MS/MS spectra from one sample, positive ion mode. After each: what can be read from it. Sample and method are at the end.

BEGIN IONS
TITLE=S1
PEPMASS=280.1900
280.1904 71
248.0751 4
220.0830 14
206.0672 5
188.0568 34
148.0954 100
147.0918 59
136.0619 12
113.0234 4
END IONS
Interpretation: Small ions: 136.0619 C5H6N5+. RT = 196 s

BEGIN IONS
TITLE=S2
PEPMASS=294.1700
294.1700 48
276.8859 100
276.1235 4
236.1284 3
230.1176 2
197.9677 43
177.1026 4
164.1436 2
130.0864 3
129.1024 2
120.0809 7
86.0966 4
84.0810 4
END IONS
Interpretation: Tentative composition C16H24NO4+. A better scan would help confirm this. Some main peaks are unassigned, so the spectrum may be mixed. RT = 197 s

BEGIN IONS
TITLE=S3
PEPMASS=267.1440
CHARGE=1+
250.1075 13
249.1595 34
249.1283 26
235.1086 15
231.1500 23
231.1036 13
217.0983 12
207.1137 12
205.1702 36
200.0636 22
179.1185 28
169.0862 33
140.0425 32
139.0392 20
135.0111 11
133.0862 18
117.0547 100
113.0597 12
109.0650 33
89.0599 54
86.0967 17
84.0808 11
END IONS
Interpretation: Small ions: 133.0862 C6H13O3+, 117.0547 C5H9O3+, 89.0599 C4H9O2+, 86.0967 C5H12N+, 84.0808 C5H10N+. RT = 204 s

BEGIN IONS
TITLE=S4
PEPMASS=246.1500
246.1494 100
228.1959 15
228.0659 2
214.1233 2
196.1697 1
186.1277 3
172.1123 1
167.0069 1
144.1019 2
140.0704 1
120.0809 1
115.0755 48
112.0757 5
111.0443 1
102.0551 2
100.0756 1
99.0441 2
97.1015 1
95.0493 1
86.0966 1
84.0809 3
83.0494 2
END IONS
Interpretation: Tentative composition C15H20NO2+. RT = 208 s.
Peaks: 83.0494 C5H7O+; 84.0809 C5H10N+; 99.0441 C5H7O2+; 102.0551 C4H8NO2+; 112.0757 C6H10NO+; 115.0755 C6H11O2+; 144.1019 C7H14NO2+; 186.1277 C13H16N+ (C2H4O2 lost); 214.1233 C14H16NO+ (CH4O lost); 246.1494 C15H20NO2+ (precursor)

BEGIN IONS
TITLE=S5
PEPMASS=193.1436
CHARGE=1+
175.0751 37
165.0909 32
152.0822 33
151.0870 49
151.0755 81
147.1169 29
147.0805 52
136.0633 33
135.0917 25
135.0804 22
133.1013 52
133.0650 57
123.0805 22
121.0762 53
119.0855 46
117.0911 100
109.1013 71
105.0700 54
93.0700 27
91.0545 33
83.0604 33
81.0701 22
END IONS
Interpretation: Ion C9H21O4+, likely [M+H]+ of C9H20O4; structure open. RT = 210 s

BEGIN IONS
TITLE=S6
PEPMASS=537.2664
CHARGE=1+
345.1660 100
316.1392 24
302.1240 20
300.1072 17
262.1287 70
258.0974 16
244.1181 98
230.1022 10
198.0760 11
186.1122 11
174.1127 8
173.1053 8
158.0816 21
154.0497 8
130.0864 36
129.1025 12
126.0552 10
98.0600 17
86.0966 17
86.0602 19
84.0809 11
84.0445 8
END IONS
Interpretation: Small ions: 174.1127 C8H16NO3+, 158.0816 C7H12NO3+, 154.0497 C7H8NO3+, 130.0864 C6H12NO2+, 129.1025 C6H13N2O+, 126.0552 C6H8NO2+, 98.0600 C5H8NO+, 86.0966 C5H12N+, 86.0602 C4H8NO+, 84.0809 C5H10N+, 84.0445 C4H6NO+. Ranked ion formulas (unconfirmed): C23H41N2O12+ (100% of fragment height); C24H45N2O7S2+ (100% of fragment height). RT = 215 s

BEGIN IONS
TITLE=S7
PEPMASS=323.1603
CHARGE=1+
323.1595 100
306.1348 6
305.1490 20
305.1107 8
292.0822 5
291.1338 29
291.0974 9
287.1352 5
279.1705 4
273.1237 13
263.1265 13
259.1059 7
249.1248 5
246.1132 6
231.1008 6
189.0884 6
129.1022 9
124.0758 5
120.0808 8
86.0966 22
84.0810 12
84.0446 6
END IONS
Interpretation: Ion C16H23N2O5+, likely [M+H]+ of C16H22N2O5; structure open. RT = 218 s.
Peaks: 84.0446 C4H6NO+; 84.0810 C5H10N+; 86.0966 C5H12N+; 120.0808 C8H10N+; 124.0758 C7H10NO+; 129.1022 C6H13N2O+; 231.1008 C14H15O3+ (C2H8N2O2 lost); 246.1132 C14H16NO3+ (C2H7NO2 lost); 273.1237 C15H17N2O3+ (CH6O2 lost); 279.1705 C15H23N2O3+ (CO2 lost); 291.1338 C15H19N2O4+ (CH4O lost); 305.1490 C16H21N2O4+ (H2O lost); 306.1348 C16H20NO5+ (NH3 lost); 323.1595 C16H23N2O5+ (precursor)

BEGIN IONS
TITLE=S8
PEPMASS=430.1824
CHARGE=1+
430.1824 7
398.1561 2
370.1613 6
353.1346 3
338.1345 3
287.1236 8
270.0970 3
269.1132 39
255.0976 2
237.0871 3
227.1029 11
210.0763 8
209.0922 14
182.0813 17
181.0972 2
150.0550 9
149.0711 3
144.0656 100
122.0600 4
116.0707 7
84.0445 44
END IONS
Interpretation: Tentative composition C18H28N3O9+. RT = 224 s.
Peaks: 84.0445 C4H6NO+; 116.0707 C5H10NO2+; 122.0600 C7H8NO+; 144.0656 C6H10NO3+; 150.0550 C8H8NO2+; 182.0813 C9H12NO3+; 209.0922 C10H13N2O3+; 210.0763 C10H12NO4+; 227.1029 C10H15N2O4+; 269.1132 C12H17N2O5+; 287.1236 C12H19N2O6+; 370.1613 C16H24N3O7+ (C2H4O2 lost); 430.1824 C18H28N3O9+ (precursor)

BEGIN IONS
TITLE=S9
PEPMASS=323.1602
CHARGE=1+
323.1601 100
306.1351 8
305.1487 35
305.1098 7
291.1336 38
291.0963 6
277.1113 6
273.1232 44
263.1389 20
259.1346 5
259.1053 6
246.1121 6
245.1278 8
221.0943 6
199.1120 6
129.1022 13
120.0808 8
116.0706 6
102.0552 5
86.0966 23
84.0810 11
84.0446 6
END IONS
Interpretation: Tentative composition C16H23N2O5+. RT = 236 s.
Peaks: 84.0446 C4H6NO+; 84.0810 C5H10N+; 86.0966 C5H12N+; 102.0552 C4H8NO2+; 116.0706 C5H10NO2+; 120.0808 C8H10N+; 129.1022 C6H13N2O+; 199.1120 C14H15O+; 245.1278 C14H17N2O2+ (C2H6O3 lost); 246.1121 C14H16NO3+ (C2H7NO2 lost); 263.1389 C14H19N2O3+ (C2H4O2 lost); 273.1232 C15H17N2O3+ (CH6O2 lost); 291.1336 C15H19N2O4+ (CH4O lost); 323.1601 C16H23N2O5+ (precursor)

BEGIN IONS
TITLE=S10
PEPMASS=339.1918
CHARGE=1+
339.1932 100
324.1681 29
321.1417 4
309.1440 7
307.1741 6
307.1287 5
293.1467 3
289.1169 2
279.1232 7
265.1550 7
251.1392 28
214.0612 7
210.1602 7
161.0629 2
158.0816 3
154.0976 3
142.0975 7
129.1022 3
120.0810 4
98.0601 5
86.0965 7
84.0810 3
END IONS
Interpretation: Tentative composition C17H27N2O5+. This ion alone may not settle the call. RT = 242 s.
Peaks: 84.0810 C5H10N+; 86.0965 C5H12N+; 98.0601 C5H8NO+; 120.0810 C8H10N+; 129.1022 C6H13N2O+; 158.0816 C7H12NO3+; 251.1392 C13H19N2O3+ (C4H8O2 lost); 265.1550 C14H21N2O3+ (C3H6O2 lost); 279.1232 C15H19O5+ (C2H8N2 lost); 309.1440 C15H21N2O5+ (C2H6 lost); 324.1681 C16H24N2O5+•; 339.1932 C17H27N2O5+ (precursor)

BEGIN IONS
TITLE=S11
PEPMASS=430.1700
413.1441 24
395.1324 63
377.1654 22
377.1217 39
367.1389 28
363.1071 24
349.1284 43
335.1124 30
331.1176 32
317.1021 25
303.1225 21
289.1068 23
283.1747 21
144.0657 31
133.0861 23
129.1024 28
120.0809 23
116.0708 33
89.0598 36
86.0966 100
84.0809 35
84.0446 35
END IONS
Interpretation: Tentative composition C19H28NO10+. A better scan would help confirm this. RT = 253 s.
Peaks: 89.0598 C4H9O2+; 133.0861 C6H13O3+; 289.1068 C16H17O5+; 303.1225 C17H19O5+; 317.1021 C17H17O6+; 331.1176 C18H19O6+ (CH9NO4 lost); 335.1124 C17H19O7+ (C2H9NO3 lost); 349.1284 C18H21O7+ (CH7NO3 lost); 363.1071 C18H19O8+ (CH9NO2 lost); 367.1389 C18H23O8+ (CH5NO2 lost); 413.1441 C19H25O10+ (NH3 lost)

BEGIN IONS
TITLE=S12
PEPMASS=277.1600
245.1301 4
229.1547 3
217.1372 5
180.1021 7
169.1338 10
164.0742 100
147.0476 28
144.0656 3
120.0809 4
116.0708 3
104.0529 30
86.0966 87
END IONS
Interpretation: Small ions: 169.1338 C9H17N2O+, 86.0966 C5H12N+. RT = 254 s

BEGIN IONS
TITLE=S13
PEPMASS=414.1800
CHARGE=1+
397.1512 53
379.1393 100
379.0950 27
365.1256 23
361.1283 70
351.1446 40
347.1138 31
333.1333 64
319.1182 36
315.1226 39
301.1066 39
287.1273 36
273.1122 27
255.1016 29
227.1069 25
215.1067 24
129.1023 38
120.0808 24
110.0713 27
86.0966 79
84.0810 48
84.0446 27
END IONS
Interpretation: Likely metal adduct ion. RT = 257 s

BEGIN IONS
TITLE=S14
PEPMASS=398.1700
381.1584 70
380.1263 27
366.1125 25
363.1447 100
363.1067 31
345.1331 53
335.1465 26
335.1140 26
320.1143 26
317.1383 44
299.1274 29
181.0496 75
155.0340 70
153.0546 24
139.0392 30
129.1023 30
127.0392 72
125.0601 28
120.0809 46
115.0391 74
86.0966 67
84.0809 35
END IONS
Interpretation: Small ions: 155.0340 C7H7O4+, 153.0546 C8H9O3+, 139.0392 C7H7O3+, 129.1023 C6H13N2O+, 127.0392 C6H7O3+, 125.0601 C7H9O2+, 120.0809 C8H10N+, 115.0391 C5H7O3+, 86.0966 C5H12N+, 84.0809 C5H10N+. RT = 262 s

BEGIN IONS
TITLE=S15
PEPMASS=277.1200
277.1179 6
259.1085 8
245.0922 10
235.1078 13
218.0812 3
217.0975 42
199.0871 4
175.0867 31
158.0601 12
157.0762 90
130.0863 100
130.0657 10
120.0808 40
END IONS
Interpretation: Small ions: 157.0762 C10H9N2+, 130.0863 C6H12NO2+, 130.0657 C9H8N+, 120.0808 C8H10N+. RT = 263 s

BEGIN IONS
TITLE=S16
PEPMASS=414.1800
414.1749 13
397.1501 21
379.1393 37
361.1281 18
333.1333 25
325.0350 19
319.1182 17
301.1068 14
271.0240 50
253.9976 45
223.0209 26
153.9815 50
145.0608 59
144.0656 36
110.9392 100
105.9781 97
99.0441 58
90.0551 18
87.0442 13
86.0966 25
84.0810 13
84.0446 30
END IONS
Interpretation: Small ions: 145.0608 C5H9N2O3+, 144.0656 C6H10NO3+, 99.0441 C5H7O2+, 90.0551 C3H8NO2+, 87.0442 C4H7O2+, 86.0966 C5H12N+, 84.0810 C5H10N+, 84.0446 C4H6NO+. RT = 266 s

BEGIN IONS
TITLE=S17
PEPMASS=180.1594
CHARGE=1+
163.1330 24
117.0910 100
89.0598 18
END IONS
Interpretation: [M+NH4]+ of C8H18O3; best candidate, uncertain: Diethylene glycol diethyl ether, CCOCCOCCOCC. RT = 275 s.
Peaks: 89.0598 C4H9O2+ (C4H13NO lost); 117.0910 C6H13O2+ (C2H9NO lost); 163.1330 C8H19O3+ (NH3 lost)
Chance of each structure for C8H18O3 [M+NH4]+: Diethylene glycol diethyl ether, CCOCCOCCOCC (54%); 2,2-diethoxy-1-methoxypropane, CCOC(C)(COC)OCC (11%); 1,1,2-triethoxyethane, CCOCC(OCC)OCC (3%); 1,1-diethoxy-2-methoxypropane, CCOC(OCC)C(C)OC (3%); not listed (29%)

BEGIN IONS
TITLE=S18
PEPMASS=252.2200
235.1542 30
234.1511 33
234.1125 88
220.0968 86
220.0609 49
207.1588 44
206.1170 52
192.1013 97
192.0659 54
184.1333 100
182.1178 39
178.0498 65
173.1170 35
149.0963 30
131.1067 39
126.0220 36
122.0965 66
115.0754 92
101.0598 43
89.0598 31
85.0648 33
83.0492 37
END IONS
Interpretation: No confident match or formula. RT = 282 s

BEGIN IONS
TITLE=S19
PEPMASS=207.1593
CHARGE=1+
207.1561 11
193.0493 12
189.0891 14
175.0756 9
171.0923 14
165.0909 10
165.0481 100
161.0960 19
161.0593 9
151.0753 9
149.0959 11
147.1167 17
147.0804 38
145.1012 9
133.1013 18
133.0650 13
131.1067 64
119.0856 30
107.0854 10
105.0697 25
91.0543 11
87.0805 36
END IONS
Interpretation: The ion is C10H23O4+. A better scan would help confirm this. RT = 283 s

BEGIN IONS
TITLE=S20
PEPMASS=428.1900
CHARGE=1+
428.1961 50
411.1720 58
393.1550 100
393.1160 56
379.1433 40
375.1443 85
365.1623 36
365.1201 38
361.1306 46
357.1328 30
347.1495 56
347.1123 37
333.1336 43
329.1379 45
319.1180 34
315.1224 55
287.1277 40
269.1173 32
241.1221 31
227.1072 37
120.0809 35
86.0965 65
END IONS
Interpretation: Small ions: 120.0809 C8H10N+, 86.0965 C5H12N+. RT = 284 s

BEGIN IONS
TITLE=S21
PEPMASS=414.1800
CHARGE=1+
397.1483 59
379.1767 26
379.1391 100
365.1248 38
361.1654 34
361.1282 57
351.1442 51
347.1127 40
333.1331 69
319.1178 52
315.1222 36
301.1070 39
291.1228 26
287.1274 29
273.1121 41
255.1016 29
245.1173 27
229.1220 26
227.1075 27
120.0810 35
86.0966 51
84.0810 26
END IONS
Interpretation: Likely metal adduct ion. RT = 286 s

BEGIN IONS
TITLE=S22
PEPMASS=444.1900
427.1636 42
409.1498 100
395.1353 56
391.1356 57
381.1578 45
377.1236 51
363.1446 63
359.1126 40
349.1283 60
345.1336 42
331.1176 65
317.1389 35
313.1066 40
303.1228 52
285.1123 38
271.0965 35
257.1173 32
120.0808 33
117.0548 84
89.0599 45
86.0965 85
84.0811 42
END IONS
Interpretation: Losses from the precursor: NH3 to 427.1636. Small ions: 120.0808 C8H10N+, 117.0548 C5H9O3+, 89.0599 C4H9O2+, 86.0965 C5H12N+, 84.0811 C5H10N+. RT = 296 s

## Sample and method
Source given for the study: environmental samples
MS platform: Q Exactive
Preparation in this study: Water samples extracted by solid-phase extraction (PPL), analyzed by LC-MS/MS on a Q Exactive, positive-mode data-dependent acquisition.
Setting: coral reef, Moorea
Material: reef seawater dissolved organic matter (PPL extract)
Extract: solid-phase extraction (PPL)
Data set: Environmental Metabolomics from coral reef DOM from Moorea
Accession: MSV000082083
